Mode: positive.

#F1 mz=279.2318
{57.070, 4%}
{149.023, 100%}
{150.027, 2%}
Ion formula C18H31O2+; adduct and structure open. A better scan would help confirm this. Much of the strong signal is not assigned to this ion. The spectrum may be mixed. Retention 1.9 min. Collision energy 30.

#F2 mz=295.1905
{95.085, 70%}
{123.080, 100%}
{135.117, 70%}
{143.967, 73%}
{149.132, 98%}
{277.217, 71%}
Ion formula probably C17H27O4+. The spectrum may be mixed. Retention 1.9 min. Collision energy 30.
Candidates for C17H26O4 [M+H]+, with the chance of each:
  16% CCC1OC(=O)C(C)C(=O)C(C)CC(C)C(=O)C=CC1C
  6% (2-methyl-2-adamantyl) 2-propanoyloxypropanoate, CCC(=O)OC(C)C(=O)OC1(C)C2CC3CC(C2)CC1C3
  4% 4-[1-(1-adamantyl)propoxy]-4-oxobutanoic acid, CCC(OC(=O)CCC(=O)O)C12CC3CC(CC(C3)C1)C2
  74% something else
Peak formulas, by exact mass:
  149.132 C11H17+
  135.117 C10H15+
  123.080 C8H11O+
  95.085 C7H11+

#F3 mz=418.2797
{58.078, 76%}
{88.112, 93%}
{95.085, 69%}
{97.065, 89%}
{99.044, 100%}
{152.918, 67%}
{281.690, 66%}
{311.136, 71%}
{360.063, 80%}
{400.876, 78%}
Ion formula probably C21H40NO7+. A better scan would help confirm this. The spectrum may be mixed. Retention 1.9 min. Collision energy 30.
Peak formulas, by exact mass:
  99.044 C5H7O2+
  97.065 C6H9O+
  95.085 C7H11+
  88.112 C5H14N+

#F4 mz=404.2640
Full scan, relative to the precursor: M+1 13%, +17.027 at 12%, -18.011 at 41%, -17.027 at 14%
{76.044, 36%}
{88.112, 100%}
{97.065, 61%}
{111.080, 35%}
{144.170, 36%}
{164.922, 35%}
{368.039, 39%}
Ion formula probably C20H38NO7+. A better scan would help confirm this. Retention 1.9 min. Collision energy 30.
Peak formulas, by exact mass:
  111.080 C7H11O+
  97.065 C6H9O+
  88.112 C5H14N+

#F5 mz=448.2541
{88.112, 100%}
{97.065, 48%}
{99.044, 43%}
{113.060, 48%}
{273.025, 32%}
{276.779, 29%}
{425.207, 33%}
Ion formula C21H38NO9+; adduct and structure open. A better scan would help confirm this. The spectrum may be mixed. Retention 1.9 min. Collision energy 30.
Peak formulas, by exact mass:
  113.060 C6H9O2+
  99.044 C5H7O2+
  97.065 C6H9O+
  88.112 C5H14N+

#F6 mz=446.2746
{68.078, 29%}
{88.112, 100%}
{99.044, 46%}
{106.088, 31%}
Ion C22H40NO8+, likely [M+H]+ of C22H39NO8; structure open. A better scan would help confirm this. The spectrum may be mixed. Retention 1.9 min. Collision energy 30.
Peak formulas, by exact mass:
  99.044 C5H7O2+
  88.112 C5H14N+

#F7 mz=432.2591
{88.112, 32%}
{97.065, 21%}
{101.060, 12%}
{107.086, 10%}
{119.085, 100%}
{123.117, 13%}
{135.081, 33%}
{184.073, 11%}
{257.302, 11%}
Fragments with one fitting formula: 123.117 C9H15+, 119.085 C9H11+, 101.060 C5H9O2+, 97.065 C6H9O+, 88.112 C5H14N+. The spectrum may be mixed. Retention 1.9 min. Collision energy 30.

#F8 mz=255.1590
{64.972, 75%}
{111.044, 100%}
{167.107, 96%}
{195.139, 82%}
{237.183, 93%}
Ion formula probably C14H23O4+. A better scan would help confirm this. The spectrum may be mixed. Retention 1.9 min. Collision energy 30.

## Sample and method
Organism: Caenorhabditis elegans
Mass spectrometer: Thermo Orbitrap ID-X Tribrid
Study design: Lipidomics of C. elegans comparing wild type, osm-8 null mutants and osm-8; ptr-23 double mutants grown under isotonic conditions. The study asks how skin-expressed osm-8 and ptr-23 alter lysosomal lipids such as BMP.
Medium: NGM plates with OP50, 51 mM NaCl
Material: whole worms (day 1 adults)
Genotype: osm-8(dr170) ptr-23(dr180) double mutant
Method: positive mode lipidomics, C18
Time: day 1 adult
Dataset: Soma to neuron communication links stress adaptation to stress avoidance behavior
